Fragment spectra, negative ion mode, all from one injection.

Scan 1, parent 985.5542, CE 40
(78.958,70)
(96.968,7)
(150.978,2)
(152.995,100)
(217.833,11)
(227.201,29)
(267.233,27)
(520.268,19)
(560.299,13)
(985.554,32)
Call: Likely formula C23H44NO8P ([2M-H]-, ion C46H87N2O16P2-). Likely class: Glycerophospholipids. This ion alone may not settle the call. Retention 11.3 min.
Assigned peaks: 78.958: O3P-; 96.968: H2O4P-; 227.201: C14H27O2-; 267.233: C17H31O2-; 560.299: C27H47NO9P-; 985.554: C46H87N2O16P2- (precursor)

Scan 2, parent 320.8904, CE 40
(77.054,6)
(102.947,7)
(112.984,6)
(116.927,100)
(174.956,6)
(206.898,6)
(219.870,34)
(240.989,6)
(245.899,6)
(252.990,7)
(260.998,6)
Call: Likely inorganic or metal-containing ion. Retention 11.3 min.

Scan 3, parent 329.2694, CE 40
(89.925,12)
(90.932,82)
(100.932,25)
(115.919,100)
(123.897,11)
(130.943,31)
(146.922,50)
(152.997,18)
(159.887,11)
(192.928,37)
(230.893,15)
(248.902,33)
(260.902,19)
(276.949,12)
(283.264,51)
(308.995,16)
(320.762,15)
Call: Ion formula C19H37O4-; adduct and structure open. Some main peaks are unassigned, so the spectrum may be mixed. The spectrum may be mixed. Retention 11.3 min.

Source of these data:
Species: Edwardsiella tarda
Acquired on: Agilent 6470A
Strain: ATCC 15947
Time: 5 h
Material: Bacterial cells
Medium: M9 minimal medium
Treatment: exogenous L-arginine
Run details: sample source: Wild-type
Title: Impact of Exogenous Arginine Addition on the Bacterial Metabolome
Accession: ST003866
